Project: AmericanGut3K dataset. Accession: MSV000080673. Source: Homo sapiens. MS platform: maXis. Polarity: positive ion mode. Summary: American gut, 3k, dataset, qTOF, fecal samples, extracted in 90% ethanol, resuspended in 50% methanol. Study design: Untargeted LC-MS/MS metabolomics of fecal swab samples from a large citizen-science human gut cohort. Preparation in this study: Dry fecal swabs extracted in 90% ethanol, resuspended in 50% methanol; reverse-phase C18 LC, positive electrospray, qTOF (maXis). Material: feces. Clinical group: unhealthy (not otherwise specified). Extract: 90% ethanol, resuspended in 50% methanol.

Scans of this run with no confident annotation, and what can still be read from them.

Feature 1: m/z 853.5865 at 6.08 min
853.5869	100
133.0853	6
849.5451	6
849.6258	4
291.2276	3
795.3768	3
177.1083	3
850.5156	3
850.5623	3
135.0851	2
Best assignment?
Best ion formula, uncertain: C42H86NaO15+. This ion alone may not settle the call.

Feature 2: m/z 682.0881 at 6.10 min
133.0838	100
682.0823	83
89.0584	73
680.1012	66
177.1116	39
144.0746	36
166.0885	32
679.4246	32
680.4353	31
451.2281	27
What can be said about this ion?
Unknown.

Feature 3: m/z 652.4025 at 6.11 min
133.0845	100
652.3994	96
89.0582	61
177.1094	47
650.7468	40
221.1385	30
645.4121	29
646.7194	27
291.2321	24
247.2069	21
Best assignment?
Best ion formula, uncertain: C35H58NO10+. This spectrum alone may not be enough to confirm it.

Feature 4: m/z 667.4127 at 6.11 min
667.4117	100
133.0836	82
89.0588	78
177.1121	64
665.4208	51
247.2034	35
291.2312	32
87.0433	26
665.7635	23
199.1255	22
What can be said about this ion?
Fragments with one fitting formula: 89.0588 C4H9O2+, 87.0433 C4H7O2+.

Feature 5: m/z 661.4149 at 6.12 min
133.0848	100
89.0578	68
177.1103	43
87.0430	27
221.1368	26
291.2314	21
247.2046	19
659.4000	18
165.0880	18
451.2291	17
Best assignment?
Best ion formula, uncertain: C32H62NaO12+. This ion alone may not settle the call.

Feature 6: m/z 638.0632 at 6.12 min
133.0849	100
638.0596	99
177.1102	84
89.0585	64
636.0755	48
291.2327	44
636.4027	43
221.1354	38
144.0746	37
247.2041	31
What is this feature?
Fragments with one fitting formula: 89.0585 C4H9O2+.

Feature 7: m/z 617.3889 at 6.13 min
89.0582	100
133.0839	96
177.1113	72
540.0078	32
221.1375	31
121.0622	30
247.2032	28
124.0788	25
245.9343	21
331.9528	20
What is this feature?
Unassigned.

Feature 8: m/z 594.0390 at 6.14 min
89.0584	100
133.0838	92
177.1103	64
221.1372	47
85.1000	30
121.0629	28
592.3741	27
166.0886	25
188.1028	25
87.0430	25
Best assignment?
Fragments with one fitting formula: 87.0430 C4H7O2+, 85.1000 C6H13+.

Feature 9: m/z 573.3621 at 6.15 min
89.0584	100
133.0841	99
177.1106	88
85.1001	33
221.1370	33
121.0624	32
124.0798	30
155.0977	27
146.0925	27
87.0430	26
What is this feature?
Fragments with one fitting formula: 87.0430 C4H7O2+, 85.1001 C6H13+.

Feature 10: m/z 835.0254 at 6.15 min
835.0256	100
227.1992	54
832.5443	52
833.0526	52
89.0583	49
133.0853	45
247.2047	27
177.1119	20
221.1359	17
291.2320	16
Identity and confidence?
Unknown.

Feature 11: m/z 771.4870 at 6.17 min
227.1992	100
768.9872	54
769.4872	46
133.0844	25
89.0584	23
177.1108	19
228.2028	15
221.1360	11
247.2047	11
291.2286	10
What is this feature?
Best ion formula, uncertain: C39H72NaO13+. This scan alone may not settle the call.

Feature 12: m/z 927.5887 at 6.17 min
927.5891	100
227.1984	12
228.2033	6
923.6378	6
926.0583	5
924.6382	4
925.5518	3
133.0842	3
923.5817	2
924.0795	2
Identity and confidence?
Best ion formula, uncertain: C44H88NaO18+. This scan alone may not settle the call.

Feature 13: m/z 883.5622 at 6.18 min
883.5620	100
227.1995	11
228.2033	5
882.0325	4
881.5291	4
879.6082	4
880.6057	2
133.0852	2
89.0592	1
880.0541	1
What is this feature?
[M+Na]+ of C42H84O17; a weak lead is CCCCCCCCCCCC(=O)OCCOCCOCCOCCOCCOCCOCCOCCOCCOCCOCCOCCOCCOCCOCCO or something close to it.

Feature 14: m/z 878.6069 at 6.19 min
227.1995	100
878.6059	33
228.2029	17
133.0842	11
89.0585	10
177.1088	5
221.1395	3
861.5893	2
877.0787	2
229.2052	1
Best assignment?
[M+NH4]+ of C42H84O17; probably CCCCCCCCCCCC(=O)OCCOCCOCCOCCOCCOCCOCCOCCOCCOCCOCCOCCOCCOCCOCCO or a near isomer. Class: Fatty Acyls. (p = 0.76).
Chance of each structure for C42H84O17 [M+NH4]+: 0.76 CCCCCCCCCCCC(=O)OCCOCCOCCOCCOCCOCCOCCOCCOCCOCCOCCOCCOCCOCCOCCO | 0.24 something else
Peak assignments: 878.6059 = precursor | 227.1995 = C14H27O2+ | 89.0585 = C4H9O2+

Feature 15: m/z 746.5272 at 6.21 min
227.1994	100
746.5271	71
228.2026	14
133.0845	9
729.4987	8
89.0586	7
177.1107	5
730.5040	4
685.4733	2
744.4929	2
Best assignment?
[M+NH4]+ of C36H72O14; probably CCCCCCCCCCCC(=O)OCCOCCOCCOCCOCCOCCOCCOCCOCCOCCOCCOCCO or a near isomer. Class: Fatty Acyls. (p = 0.72).
Chance of each structure for C36H72O14 [M+NH4]+: 0.72 CCCCCCCCCCCC(=O)OCCOCCOCCOCCOCCOCCOCCOCCOCCOCCOCCOCCO | 0.28 something else
Peak assignments: 746.5271 = precursor | 729.4987 = C36H73O14+ loss of NH3 | 227.1994 = C14H27O2+ | 89.0586 = C4H9O2+

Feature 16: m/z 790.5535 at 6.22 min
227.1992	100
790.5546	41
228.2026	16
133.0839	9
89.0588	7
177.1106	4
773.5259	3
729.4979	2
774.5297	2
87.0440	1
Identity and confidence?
[M+NH4]+ of C38H76O15; probably CCCCCCCCCCCC(=O)OCCOCCOCCOCCOCCOCCOCCOCCOCCOCCOCCOCCOCCO or a near isomer. Class: Fatty Acyls. (p = 0.74).
Chance of each structure for C38H76O15 [M+NH4]+: 0.74 CCCCCCCCCCCC(=O)OCCOCCOCCOCCOCCOCCOCCOCCOCCOCCOCCOCCOCCO | 0.26 something else
Peak assignments: 790.5546 = precursor | 227.1992 = C14H27O2+ | 89.0588 = C4H9O2+

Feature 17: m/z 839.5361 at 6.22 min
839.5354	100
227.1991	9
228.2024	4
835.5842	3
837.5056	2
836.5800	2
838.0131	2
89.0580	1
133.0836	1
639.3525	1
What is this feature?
[M+Na]+ of C40H80O16; a weak lead is CCCCCCCCCCCC(=O)OCCOCCOCCOCCOCCOCCOCCOCCOCCOCCOCCOCCOCCOCCO or something close to it.

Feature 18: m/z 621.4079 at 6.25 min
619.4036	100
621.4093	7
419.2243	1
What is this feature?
Ion C30H60NaO11+, likely [M+Na]+ of C30H60O11; structure open. What was isolated is the M+2 isotope of that ion. (p = 0.75)

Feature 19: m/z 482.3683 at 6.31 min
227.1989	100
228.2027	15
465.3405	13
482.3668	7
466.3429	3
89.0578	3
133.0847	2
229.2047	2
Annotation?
[M+NH4]+ of C24H48O8; probably CCCCCCCCCCCC(=O)OCCOCCOCCOCCOCCOCCO or a near isomer. Class: Fatty Acyls. (p = 0.77).
Chance of each structure for C24H48O8 [M+NH4]+: 0.77 CCCCCCCCCCCC(=O)OCCOCCOCCOCCOCCOCCO | 0.23 something else
Peak assignments: 482.3668 = precursor | 465.3405 = C24H49O8+ loss of NH3 | 227.1989 = C14H27O2+

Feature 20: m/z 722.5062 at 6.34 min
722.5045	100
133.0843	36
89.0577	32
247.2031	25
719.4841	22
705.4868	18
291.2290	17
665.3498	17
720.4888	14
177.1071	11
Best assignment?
Ion formula C37H72NO12+; adduct and structure open.

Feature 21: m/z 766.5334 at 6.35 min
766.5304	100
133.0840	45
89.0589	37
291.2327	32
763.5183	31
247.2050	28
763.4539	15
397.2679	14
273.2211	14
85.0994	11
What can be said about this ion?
Best ion formula, uncertain: C39H76NO13+. This scan alone may not settle the call.

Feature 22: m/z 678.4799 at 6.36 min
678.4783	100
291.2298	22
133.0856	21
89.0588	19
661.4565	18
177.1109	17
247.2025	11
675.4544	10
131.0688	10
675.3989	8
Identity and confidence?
Best ion formula, uncertain: C35H68NO11+. This scan alone may not settle the call.

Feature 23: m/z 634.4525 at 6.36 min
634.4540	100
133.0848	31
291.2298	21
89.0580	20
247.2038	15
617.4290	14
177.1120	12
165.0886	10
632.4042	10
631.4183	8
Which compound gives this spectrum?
Tentatively Nonoxynol-9, CCCCCCCCCc1ccc(OCCOCCOCCOCCOCCOCCOCCOCCOCCO)cc1 (C33H60O10, [M+NH4]+).

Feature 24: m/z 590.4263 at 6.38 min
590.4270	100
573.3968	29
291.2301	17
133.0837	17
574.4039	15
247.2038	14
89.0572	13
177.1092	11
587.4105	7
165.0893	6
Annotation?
Ion formula C31H60NO9+; adduct and structure open. This scan alone may not settle the call.

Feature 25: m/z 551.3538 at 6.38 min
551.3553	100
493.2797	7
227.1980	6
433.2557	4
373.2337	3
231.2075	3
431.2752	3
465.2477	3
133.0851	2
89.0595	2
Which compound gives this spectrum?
Best ion formula, uncertain: C29H52NaO8+. This ion alone may not settle the call.

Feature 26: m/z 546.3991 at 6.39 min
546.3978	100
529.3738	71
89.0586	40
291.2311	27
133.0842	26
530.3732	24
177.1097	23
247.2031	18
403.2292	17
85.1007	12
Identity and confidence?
Ion formula C29H56NO8+; adduct and structure open. This scan alone may not settle the call.

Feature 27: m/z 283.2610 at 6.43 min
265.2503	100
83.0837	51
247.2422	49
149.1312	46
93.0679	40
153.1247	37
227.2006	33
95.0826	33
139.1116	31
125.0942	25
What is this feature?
Ion formula C18H35O2+; adduct and structure open. This scan alone may not settle the call.

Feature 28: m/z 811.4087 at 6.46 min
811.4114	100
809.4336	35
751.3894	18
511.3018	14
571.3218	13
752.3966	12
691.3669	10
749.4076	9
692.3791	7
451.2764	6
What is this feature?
Best ion formula, uncertain: C41H63O16+. This scan alone may not settle the call. (p = 0.75).
Chance of each structure for C41H62O16 [M+H]+: 0.10 CCOCC1C2(C)CCC3C(C)(C(OC(C)=O)C(OC(C)=O)C4(C)C3(O)CC(C)C3OC34C(=O)OC)C2C(OC(C)=O)C(OC(C)=O)C1(COC)C(C)OC(C)=O | 0.08 CCOCC1(C(C)OC(C)=O)C(OC(C)=O)C(OC(C)=O)C2C(C)(CCC3C2(C)C(OC(C)=O)C(OC(C)=O)C2(C)C3(O)CC(C)C3OC32C(=O)OC)C1COC | 0.82 something else
Peak assignments: 811.4114 = precursor | 752.3966 = C39H60O14+• | 751.3894 = C39H59O14+ loss of C2H4O2 | 749.4076 = C40H61O13+ loss of CH2O3 | 692.3791 = C37H56O12+• | 691.3669 = C37H55O12+ | 571.3218 = C33H47O8+ | 511.3018 = C31H43O6+

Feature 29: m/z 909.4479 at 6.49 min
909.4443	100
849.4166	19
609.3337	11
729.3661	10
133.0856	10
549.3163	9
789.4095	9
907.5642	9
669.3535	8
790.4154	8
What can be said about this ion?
Best ion formula, uncertain: C44H70NaO18+. This scan alone may not settle the call.

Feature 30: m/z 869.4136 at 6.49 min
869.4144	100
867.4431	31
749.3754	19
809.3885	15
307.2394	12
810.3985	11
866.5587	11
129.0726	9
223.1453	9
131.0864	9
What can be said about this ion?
Mass differences fit C2H4O2 to 809.3885.
